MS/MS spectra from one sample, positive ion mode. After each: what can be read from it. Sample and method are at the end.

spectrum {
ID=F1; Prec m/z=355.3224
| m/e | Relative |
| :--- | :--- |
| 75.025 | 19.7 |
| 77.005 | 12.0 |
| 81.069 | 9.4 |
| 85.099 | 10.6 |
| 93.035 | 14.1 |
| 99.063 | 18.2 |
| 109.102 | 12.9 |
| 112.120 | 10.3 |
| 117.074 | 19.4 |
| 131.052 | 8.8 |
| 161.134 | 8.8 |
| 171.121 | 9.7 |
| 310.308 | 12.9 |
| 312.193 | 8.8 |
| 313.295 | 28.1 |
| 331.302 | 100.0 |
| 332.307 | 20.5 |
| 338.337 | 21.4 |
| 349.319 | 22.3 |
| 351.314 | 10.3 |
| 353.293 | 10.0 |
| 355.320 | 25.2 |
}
Tentative composition C22H43O3+. This scan alone may not settle the call. Much of the strong signal is not assigned to this ion. Retention time: 7.2 min.

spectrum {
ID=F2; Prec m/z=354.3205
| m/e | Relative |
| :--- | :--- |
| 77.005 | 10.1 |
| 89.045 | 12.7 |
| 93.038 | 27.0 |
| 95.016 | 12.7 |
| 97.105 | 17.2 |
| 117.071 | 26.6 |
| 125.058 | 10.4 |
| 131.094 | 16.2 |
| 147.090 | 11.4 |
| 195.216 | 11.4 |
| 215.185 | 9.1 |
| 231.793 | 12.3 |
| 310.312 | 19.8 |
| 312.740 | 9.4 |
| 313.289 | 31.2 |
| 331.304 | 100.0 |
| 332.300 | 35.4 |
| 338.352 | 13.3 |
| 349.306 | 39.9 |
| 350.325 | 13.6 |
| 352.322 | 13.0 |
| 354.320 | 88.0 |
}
Formula: undetermined. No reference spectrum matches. Retention time: 7.3 min.

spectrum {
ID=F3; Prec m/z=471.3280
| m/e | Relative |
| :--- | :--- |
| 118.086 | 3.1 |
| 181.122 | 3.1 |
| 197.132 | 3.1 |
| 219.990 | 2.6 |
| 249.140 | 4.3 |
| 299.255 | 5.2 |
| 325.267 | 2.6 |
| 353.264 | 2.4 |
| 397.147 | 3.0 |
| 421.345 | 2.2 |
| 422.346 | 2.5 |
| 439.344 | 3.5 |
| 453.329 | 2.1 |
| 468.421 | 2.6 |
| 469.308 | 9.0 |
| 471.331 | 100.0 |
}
Tentative composition C24H48NaO7+. This ion alone may not settle the call. Retention time: 7.3 min.

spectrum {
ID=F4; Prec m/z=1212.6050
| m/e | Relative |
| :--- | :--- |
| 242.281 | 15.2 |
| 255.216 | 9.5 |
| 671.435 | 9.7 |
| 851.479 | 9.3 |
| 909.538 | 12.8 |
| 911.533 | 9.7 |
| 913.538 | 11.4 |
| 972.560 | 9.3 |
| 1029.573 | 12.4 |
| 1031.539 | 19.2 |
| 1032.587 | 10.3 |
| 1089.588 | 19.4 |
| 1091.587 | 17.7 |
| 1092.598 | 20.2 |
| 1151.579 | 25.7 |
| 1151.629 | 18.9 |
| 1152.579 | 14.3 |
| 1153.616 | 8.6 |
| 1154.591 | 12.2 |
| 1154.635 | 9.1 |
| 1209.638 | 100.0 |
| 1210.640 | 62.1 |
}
Tentative composition C59H82N13O15+. Retention time: 7.3 min.

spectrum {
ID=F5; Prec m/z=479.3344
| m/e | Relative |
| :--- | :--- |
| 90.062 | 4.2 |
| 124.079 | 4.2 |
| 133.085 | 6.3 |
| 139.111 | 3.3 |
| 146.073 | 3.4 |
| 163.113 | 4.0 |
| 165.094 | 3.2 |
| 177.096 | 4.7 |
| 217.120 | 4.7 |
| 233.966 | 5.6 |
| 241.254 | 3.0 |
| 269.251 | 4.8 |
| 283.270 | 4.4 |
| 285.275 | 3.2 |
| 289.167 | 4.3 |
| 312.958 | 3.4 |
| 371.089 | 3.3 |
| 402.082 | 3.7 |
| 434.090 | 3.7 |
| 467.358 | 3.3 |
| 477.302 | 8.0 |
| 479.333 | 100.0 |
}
Tentative composition C28H47O6+. This scan alone may not settle the call. Retention time: 7.3 min.

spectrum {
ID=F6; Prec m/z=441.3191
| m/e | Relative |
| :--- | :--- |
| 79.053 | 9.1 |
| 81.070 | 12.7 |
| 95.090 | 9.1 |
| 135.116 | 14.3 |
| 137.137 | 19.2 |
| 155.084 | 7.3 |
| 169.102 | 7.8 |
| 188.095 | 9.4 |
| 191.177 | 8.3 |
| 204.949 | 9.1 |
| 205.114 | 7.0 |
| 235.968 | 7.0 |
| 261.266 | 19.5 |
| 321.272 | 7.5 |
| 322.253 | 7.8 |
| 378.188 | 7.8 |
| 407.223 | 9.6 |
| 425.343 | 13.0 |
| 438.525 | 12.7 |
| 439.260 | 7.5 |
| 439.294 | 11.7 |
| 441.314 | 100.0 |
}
Low-mass fragments fit 135.116 C10H15+, 81.070 C6H9+. Formula: undetermined. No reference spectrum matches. Retention time: 7.3 min.

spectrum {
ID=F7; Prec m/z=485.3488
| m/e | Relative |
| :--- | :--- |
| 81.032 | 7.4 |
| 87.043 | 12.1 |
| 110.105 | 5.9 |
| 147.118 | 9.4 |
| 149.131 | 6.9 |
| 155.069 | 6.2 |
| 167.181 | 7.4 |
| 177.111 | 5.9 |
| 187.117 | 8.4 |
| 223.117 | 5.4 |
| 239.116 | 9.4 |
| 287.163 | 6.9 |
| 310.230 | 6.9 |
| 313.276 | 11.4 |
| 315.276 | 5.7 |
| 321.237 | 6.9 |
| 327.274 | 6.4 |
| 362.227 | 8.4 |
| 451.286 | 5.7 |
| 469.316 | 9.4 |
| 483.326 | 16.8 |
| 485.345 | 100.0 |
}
Tentative composition C27H49O7+. This scan alone may not settle the call. Retention time: 7.3 min.

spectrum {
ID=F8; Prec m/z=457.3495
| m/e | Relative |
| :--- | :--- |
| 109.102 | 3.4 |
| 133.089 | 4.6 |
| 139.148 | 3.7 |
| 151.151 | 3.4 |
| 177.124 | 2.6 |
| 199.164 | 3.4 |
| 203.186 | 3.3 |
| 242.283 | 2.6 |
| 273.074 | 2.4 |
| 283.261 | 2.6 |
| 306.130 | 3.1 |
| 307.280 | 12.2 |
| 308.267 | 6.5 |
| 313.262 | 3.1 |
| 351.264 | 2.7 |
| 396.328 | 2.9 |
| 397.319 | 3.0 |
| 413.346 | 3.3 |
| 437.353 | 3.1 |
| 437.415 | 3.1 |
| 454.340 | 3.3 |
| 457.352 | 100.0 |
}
Tentative composition C26H49O6+. This scan alone may not settle the call. Retention time: 7.3 min.

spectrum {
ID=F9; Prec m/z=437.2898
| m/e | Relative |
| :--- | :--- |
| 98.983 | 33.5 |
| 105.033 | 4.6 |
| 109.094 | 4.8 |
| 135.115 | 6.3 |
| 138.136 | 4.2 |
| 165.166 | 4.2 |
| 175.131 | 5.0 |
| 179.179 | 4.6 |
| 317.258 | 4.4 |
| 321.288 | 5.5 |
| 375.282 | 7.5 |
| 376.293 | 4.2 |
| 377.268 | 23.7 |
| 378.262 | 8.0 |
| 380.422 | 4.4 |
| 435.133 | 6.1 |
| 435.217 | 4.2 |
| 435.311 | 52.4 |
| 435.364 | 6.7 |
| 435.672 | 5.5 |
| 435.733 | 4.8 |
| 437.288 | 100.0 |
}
Neutral losses: C2H4O2 to 377.268. Formula: undetermined. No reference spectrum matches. Retention time: 7.3 min.

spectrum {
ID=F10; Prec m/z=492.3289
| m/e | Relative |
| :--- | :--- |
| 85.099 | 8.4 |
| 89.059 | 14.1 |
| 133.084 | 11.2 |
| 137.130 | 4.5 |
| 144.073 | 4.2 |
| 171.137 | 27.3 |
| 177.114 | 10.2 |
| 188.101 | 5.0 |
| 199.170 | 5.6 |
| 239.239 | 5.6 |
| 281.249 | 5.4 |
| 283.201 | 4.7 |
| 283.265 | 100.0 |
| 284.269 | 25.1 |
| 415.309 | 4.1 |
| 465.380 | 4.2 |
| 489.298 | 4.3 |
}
Tentative composition C28H46NO6+. This scan alone may not settle the call. Retention time: 7.3 min.

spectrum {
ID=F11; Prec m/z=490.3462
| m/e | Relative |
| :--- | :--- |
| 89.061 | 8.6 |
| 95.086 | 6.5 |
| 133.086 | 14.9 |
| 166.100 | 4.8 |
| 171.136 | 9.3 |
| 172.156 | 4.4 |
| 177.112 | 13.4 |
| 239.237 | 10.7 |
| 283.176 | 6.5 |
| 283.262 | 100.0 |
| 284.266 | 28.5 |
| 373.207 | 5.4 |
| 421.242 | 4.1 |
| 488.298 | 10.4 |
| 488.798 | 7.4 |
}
Low-mass fragments fit 133.086 C6H13O3+, 95.086 C7H11+. Formula: undetermined. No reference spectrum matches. Retention time: 7.3 min.

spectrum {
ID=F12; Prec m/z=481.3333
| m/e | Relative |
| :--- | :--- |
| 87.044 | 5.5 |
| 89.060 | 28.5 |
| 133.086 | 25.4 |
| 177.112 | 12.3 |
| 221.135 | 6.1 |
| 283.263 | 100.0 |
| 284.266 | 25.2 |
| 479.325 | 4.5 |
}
Low-mass fragments fit 133.086 C6H13O3+, 89.060 C4H9O2+, 87.044 C4H7O2+. Possible markers: 133.086 (polyethylene glycol unit), 89.060 (polyethylene glycol unit). Formula: undetermined. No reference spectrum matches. Retention time: 7.4 min.

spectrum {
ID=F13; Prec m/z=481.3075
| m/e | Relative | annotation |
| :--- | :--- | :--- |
| 83.086 | 1.3 | C6H11+ |
| 89.059 | 5.3 |  |
| 95.086 | 1.4 |  |
| 133.085 | 4.5 |  |
| 155.099 | 2.1 |  |
| 177.113 | 2.7 |  |
| 239.238 | 3.0 | C16H31O+ |
| 283.264 | 28.5 | C18H35O2+ |
| 284.267 | 8.2 |  |
| 285.271 | 1.3 |  |
| 481.308 | 100.0 | precursor |
}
Tentative composition C29H46KO3+. This ion alone may not settle the call. Retention time: 7.4 min.

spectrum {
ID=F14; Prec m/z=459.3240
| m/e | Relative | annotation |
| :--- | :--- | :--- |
| 89.060 | 36.2 |  |
| 133.086 | 23.5 |  |
| 177.112 | 12.4 |  |
| 239.235 | 5.4 | C16H31O+ |
| 283.263 | 100.0 | C18H35O2+ |
| 284.266 | 20.3 |  |
}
Tentative composition C27H43N2O4+. This scan alone may not settle the call. Retention time: 7.4 min.

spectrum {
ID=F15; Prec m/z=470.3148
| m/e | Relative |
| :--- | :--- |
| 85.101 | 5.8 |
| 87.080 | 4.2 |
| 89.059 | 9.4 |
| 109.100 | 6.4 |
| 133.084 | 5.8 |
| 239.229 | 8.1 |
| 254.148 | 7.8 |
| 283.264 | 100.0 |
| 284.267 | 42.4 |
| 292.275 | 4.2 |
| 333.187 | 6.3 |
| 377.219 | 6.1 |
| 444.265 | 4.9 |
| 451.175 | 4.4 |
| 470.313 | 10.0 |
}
Low-mass fragments fit 109.100 C8H13+, 89.059 C4H9O2+, 85.101 C6H13+. Formula: undetermined. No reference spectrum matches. Retention time: 7.4 min.

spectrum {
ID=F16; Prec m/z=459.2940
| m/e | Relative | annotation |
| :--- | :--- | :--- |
| 87.044 | 2.3 | C4H7O2+ |
| 89.059 | 4.6 | C4H9O2+ |
| 95.083 | 2.9 |  |
| 133.088 | 11.0 |  |
| 147.115 | 2.8 |  |
| 178.120 | 2.2 |  |
| 193.062 | 2.2 |  |
| 199.168 | 4.0 | C12H23O2+ |
| 221.135 | 3.9 |  |
| 224.151 | 2.6 |  |
| 235.112 | 2.4 | C17H15O+ |
| 239.237 | 2.5 | C16H31O+ |
| 283.177 | 2.2 |  |
| 283.263 | 31.5 | C18H35O2+ |
| 284.265 | 9.1 |  |
| 353.221 | 2.4 |  |
| 354.851 | 2.8 |  |
| 435.272 | 3.0 |  |
| 442.313 | 2.5 |  |
| 456.271 | 5.3 |  |
| 457.288 | 4.0 |  |
| 459.293 | 100.0 |  |
}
Tentative composition C24H43O8+. This scan alone may not settle the call. Retention time: 7.4 min.

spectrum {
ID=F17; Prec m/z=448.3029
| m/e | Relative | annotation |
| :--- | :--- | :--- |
| 85.067 | 10.4 |  |
| 89.058 | 23.0 |  |
| 95.086 | 9.2 | C7H11+ |
| 97.100 | 13.8 | C7H13+ |
| 98.980 | 14.1 |  |
| 113.095 | 8.6 | C7H13O+ |
| 123.111 | 8.3 |  |
| 144.078 | 9.8 |  |
| 149.136 | 15.3 |  |
| 166.087 | 9.8 |  |
| 183.171 | 13.5 |  |
| 188.104 | 10.4 |  |
| 210.124 | 10.4 | C12H18O3+• |
| 221.228 | 11.4 |  |
| 239.231 | 11.7 |  |
| 240.253 | 12.9 |  |
| 255.221 | 10.7 |  |
| 283.262 | 100.0 | C18H35O2+ |
| 284.269 | 33.1 |  |
| 285.275 | 13.5 |  |
| 329.215 | 8.9 |  |
| 429.351 | 8.3 |  |
}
Tentative composition C26H42NO5+. This scan alone may not settle the call. Retention time: 7.4 min.

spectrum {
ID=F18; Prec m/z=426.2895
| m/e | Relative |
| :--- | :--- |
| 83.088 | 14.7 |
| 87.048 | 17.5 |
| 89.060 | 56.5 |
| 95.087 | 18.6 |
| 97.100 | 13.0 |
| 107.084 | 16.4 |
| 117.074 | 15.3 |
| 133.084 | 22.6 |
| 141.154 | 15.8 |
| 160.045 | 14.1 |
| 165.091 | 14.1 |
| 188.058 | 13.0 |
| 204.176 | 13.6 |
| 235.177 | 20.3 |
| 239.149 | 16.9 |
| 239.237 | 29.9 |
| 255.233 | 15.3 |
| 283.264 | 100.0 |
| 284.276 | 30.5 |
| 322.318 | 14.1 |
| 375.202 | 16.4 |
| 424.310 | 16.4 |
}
Low-mass fragments fit 97.100 C7H13+, 89.060 C4H9O2+. Possible markers: 89.060 (polyethylene glycol unit). Formula: undetermined. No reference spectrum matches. Retention time: 7.4 min.

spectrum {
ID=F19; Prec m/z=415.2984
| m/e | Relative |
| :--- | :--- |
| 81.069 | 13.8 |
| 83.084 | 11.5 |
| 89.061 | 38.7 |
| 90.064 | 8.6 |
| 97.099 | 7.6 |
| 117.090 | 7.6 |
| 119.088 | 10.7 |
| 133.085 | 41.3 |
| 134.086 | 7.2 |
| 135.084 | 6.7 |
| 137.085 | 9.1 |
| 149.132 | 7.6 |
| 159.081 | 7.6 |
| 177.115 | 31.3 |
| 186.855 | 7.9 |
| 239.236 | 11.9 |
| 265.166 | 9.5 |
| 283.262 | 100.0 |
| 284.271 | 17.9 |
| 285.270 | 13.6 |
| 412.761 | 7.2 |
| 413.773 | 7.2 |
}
Low-mass fragments fit 149.132 C11H17+, 81.069 C6H9+. Formula: undetermined. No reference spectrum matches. Retention time: 7.4 min.

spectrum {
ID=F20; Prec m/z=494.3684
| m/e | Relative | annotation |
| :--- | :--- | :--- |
| 89.061 | 11.1 |  |
| 97.103 | 7.9 |  |
| 109.104 | 5.9 |  |
| 133.083 | 16.4 |  |
| 147.116 | 9.4 | C11H15+ |
| 155.010 | 7.0 |  |
| 155.095 | 7.6 |  |
| 177.114 | 10.3 |  |
| 177.167 | 9.4 |  |
| 205.196 | 5.6 |  |
| 212.090 | 8.5 |  |
| 255.231 | 100.0 | C16H31O2+ |
| 259.239 | 7.3 |  |
| 267.177 | 8.8 | C16H27OS+ |
| 310.282 | 9.4 |  |
| 315.305 | 5.6 | C23H39+ |
| 439.358 | 10.6 | C27H51O2S+ |
| 449.362 | 6.2 |  |
| 477.349 | 6.5 |  |
| 478.358 | 10.0 |  |
| 489.794 | 7.0 |  |
| 494.375 | 38.4 |  |
}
Tentative composition C29H52NO3S+. This scan alone may not settle the call. Retention time: 7.4 min.

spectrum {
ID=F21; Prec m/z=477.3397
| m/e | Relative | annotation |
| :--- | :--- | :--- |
| 81.033 | 9.1 | C5H5O+ |
| 96.086 | 5.7 |  |
| 99.114 | 11.8 |  |
| 109.102 | 5.7 |  |
| 143.105 | 8.4 |  |
| 157.122 | 10.1 | C9H17O2+ |
| 159.122 | 8.1 |  |
| 171.135 | 6.7 |  |
| 175.184 | 7.4 |  |
| 178.098 | 11.1 | C11H14O2+• |
| 207.176 | 10.1 |  |
| 233.178 | 8.1 |  |
| 255.232 | 100.0 | C16H31O2+ |
| 255.918 | 7.4 |  |
| 256.234 | 19.2 |  |
| 284.261 | 8.8 |  |
| 327.298 | 7.4 |  |
| 372.250 | 11.8 |  |
| 419.402 | 5.7 |  |
| 457.315 | 7.4 |  |
| 474.333 | 8.4 |  |
| 474.804 | 10.4 |  |
}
Tentative composition C29H49O3S+. This ion alone may not settle the call. Retention time: 7.4 min.

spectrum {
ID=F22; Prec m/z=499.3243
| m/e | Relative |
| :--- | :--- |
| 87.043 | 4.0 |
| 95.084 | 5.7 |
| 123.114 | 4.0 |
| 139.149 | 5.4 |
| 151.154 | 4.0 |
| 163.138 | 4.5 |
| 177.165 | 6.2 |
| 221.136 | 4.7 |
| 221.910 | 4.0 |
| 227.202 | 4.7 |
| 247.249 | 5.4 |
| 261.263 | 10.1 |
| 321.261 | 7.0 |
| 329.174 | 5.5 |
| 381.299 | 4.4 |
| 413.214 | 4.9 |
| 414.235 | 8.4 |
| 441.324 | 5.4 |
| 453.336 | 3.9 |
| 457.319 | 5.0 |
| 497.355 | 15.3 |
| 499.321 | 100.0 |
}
Low-mass fragments fit 87.043 C4H7O2+. Formula: undetermined. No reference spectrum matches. Retention time: 7.5 min.

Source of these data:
Organism or sample type: Homo sapiens
Mass spectrometer: maXis
Study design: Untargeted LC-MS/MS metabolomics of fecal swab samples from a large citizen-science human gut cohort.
Clinical group: unhealthy (not otherwise specified)
Material: feces
Extract: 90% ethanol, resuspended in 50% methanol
Project: AmericanGut3K dataset
